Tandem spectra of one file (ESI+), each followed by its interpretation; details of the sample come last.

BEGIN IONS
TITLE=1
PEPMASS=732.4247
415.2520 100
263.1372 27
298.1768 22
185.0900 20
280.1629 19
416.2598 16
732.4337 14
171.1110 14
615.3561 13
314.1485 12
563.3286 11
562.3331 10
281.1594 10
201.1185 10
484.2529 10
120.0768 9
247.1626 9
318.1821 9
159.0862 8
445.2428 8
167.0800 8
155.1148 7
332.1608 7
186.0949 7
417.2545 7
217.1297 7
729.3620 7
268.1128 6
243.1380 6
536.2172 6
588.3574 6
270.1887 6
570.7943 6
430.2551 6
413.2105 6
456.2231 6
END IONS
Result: Likely formula C36H57N7O9 ([M+H]+, ion C36H58N7O9+). This scan alone may not settle the call. Estimated probability 0.85. RT 4.1 min.

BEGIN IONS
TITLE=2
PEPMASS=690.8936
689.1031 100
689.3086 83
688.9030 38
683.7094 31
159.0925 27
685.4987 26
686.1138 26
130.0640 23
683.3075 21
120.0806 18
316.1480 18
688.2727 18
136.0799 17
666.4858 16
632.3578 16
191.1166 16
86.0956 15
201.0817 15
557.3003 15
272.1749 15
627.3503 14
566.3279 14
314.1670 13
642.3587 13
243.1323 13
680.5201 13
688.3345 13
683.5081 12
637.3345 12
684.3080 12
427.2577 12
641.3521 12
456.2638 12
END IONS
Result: Fragments with one fitting formula: 130.0640 C9H8N+, 120.0806 C8H10N+, 86.0956 C5H12N+. RT 4.0 min.

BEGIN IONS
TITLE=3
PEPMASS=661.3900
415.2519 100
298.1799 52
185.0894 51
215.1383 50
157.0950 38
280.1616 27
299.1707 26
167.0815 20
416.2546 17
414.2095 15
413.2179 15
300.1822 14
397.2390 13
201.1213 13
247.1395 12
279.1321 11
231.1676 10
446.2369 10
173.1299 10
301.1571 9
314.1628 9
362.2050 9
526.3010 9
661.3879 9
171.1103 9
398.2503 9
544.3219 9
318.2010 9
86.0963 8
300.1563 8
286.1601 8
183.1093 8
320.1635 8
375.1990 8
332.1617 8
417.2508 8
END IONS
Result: Main product ions: 415.2519 C19H35N4O6+, 298.1799 C19H24NO2+, 215.1383 C10H19N2O3+. Likely formula C33H52N6O8 ([M+H]+, ion C33H53N6O8+). Estimated probability 0.76. RT 4.0 min.
Chance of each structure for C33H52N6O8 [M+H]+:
  CC(C)CC(NC(=O)C(CO)NC(=O)C1CCCN1C(=O)C(Cc1ccccc1)NC(=O)C(N)C(C)C)C(=O)NC(C(=O)O)C(C)C (in silico) (0.12)
  other (0.88)

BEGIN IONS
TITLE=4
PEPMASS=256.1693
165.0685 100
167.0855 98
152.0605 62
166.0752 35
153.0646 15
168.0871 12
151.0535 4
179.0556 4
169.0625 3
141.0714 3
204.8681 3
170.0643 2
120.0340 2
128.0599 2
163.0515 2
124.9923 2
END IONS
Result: Candidate ion formulas, none certain: C17H22NO+ (score 0.68, explains 30%). The first would be C17H21NO as [M+H]+. RT 4.4 min.

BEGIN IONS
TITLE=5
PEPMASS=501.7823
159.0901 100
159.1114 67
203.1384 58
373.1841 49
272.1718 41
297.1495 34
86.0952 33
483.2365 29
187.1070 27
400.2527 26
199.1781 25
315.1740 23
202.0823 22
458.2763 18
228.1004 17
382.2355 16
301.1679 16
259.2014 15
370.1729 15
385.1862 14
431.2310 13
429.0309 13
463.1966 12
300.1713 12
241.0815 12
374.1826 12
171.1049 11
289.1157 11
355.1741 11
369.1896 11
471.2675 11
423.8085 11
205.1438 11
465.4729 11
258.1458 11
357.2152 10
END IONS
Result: Fragments with one fitting formula: 159.0901 C10H11N2+, 86.0952 C5H12N+. RT 4.3 min.

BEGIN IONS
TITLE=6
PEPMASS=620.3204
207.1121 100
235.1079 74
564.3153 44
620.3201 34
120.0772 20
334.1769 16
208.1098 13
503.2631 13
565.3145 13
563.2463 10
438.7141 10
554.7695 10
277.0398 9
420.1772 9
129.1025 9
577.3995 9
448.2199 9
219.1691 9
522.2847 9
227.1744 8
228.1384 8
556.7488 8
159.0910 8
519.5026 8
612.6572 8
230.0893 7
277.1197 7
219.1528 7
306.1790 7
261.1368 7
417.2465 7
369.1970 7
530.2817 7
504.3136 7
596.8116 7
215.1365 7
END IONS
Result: Fragments with one fitting formula: 159.0910 C10H11N2+, 129.1025 C6H13N2O+. RT 4.5 min.

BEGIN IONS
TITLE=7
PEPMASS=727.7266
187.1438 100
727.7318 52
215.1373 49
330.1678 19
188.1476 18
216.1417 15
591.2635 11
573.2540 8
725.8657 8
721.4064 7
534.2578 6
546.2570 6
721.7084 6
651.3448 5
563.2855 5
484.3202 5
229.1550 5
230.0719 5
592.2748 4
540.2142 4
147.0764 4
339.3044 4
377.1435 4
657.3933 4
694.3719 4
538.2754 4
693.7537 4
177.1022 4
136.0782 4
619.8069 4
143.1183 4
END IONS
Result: Candidate ion formulas, none certain: C45H95N2O4+ (score 0.12, explains 39%). RT 4.3 min.

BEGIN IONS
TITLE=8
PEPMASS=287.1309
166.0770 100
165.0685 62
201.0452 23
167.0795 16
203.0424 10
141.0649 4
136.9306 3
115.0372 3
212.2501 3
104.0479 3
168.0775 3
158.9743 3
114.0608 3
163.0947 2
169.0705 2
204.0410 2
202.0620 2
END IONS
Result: Candidate ion formulas, none certain: C17H20ClN2+ (score 0.24, explains 45%). RT 4.9 min.

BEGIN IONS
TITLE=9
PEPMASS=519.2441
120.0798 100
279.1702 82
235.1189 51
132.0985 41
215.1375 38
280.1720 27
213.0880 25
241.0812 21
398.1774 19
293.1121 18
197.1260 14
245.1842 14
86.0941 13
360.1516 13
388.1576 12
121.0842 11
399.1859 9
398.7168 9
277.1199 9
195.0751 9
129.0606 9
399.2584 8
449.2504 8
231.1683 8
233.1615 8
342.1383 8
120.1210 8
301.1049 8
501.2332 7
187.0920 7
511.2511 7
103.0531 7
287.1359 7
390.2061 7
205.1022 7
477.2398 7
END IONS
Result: Main product ions: 279.1702 C15H23N2O3+, 215.1375 C10H19N2O3+, 120.0798 C8H10N+. Likely formula C25H34N4O8 ([M+H]+, ion C25H35N4O8+). Estimated probability 0.84. RT 4.0 min.
Chance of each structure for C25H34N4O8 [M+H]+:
  CC(C)CC(NC(=O)C(Cc1ccccc1)NC(=O)C(CCC(=O)O)NC(=O)C1CCC(=O)N1)C(=O)O (in silico) (0.07)
  CCC(C)C(NC(=O)C(Cc1ccccc1)NC(=O)C(CCC(=O)O)NC(=O)C1CCC(=O)N1)C(=O)O (in silico) (0.06)
  other (0.87)

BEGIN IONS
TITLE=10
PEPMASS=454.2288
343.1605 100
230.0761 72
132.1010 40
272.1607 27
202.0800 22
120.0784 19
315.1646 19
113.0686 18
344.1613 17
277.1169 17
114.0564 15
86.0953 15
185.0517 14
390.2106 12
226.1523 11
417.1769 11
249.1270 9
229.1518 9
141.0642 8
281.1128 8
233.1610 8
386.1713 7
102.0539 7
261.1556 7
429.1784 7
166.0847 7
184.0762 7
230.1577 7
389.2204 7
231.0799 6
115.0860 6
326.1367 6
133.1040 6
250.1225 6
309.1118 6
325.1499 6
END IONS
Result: Losses from the precursor: CH2O2 + H2O to 390.2106. Fragments with one fitting formula: 115.0860 C5H11N2O+, 102.0539 C4H8NO2+, 86.0953 C5H12N+. RT 4.0 min.

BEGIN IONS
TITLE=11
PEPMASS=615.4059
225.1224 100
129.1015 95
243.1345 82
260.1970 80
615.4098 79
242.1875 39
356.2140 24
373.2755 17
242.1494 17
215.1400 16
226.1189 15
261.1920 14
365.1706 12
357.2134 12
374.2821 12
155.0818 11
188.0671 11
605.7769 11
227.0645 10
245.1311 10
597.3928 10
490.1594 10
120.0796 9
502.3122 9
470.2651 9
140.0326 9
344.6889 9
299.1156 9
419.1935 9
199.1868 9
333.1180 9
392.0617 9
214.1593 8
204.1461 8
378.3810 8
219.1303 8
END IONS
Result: Losses from the precursor: H2O to 597.3928. Fragments with one fitting formula: 140.0326 C6H6NO3+, 120.0796 C8H10N+. RT 4.1 min.

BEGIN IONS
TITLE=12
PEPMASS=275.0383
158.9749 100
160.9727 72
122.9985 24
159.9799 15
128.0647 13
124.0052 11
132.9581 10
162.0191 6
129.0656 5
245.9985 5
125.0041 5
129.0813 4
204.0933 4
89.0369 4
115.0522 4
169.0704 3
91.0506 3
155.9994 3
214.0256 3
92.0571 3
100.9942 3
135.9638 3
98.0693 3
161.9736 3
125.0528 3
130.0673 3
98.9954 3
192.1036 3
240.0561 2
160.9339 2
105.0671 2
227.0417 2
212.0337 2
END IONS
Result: Best ion formula, uncertain: C16H13Cl2+. This ion alone may not settle the call. Estimated probability 0.69. RT 4.4 min.

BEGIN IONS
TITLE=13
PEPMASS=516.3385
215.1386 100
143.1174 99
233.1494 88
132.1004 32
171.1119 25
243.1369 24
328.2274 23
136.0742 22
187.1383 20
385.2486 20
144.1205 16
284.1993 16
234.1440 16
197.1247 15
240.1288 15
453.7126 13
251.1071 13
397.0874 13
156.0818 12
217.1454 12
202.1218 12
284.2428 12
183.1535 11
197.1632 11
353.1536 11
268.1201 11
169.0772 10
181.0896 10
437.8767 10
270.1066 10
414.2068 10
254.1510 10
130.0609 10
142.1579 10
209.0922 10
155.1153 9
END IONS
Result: Main product ions: 233.1494 C10H21N2O4+, 215.1386 C10H19N2O3+, 143.1174 C7H15N2O+. Best ion formula, uncertain: C24H46N5O7+. Estimated probability 0.63. RT 4.1 min.
Chance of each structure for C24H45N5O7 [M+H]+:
  CCC(C)C(NC(=O)C(NC(=O)C(CC(C)C)NC(=O)C(NC(=O)CN)C(C)CC)C(C)O)C(=O)O (in silico) (0.05)
  CCC(C)C(NC(=O)C(NC(=O)C(NC(=O)C(C)NC(=O)C(N)C(C)C)C(C)CC)C(C)O)C(=O)O (in silico) (0.03)
  CCC(C)C(NC(=O)C(CC(C)C)NC(=O)CN)C(=O)NC(CC(C)C)C(=O)NC(C(=O)O)C(C)O (in silico) (0.03)
  other (0.89)

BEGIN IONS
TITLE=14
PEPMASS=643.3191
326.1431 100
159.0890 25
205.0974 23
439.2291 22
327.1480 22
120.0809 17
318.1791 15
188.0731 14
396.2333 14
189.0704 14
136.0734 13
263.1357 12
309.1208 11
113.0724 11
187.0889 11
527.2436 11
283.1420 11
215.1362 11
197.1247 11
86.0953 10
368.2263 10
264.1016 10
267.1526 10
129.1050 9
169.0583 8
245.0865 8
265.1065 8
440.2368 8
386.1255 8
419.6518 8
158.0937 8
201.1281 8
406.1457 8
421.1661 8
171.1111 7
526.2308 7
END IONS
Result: Fragments with one fitting formula: 120.0809 C8H10N+, 86.0953 C5H12N+. RT 4.0 min.

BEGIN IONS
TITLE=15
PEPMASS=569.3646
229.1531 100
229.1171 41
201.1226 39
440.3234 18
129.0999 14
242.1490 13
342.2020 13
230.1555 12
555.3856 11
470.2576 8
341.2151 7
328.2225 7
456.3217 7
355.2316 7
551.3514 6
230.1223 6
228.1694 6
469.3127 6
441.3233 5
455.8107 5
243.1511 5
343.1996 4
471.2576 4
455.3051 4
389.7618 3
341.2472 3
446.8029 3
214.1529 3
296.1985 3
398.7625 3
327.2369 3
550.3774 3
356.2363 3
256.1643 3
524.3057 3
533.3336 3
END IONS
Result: Losses from the precursor: C5H7NO3 to 440.3234. Best ion formula, uncertain: C27H49N6O7+. This scan alone may not settle the call. Estimated probability 0.80. RT 4.6 min.

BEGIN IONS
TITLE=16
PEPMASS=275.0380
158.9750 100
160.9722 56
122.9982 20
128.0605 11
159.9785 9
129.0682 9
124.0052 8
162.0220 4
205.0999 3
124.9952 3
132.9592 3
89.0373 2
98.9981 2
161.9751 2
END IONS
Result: Peaks explained: 158.9750 C7H5Cl2+, 122.9982 C7H4Cl+. Best ion formula, uncertain: C16H13Cl2+. Estimated probability 0.65. RT 5.0 min.

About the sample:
Organism: Homo sapiens
Instrument: maXis
Study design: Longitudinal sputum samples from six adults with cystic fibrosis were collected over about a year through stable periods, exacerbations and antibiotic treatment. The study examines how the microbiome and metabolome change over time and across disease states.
Run details: method: Bruker maXis Impact II, C18 reversed-phase LC-MS/MS; extract: ethyl acetate and methanol; material: sputum; clinical group: cystic fibrosis
Title: Longitudinal CF Sputum Samples
Tags: Cystic Fibrosis
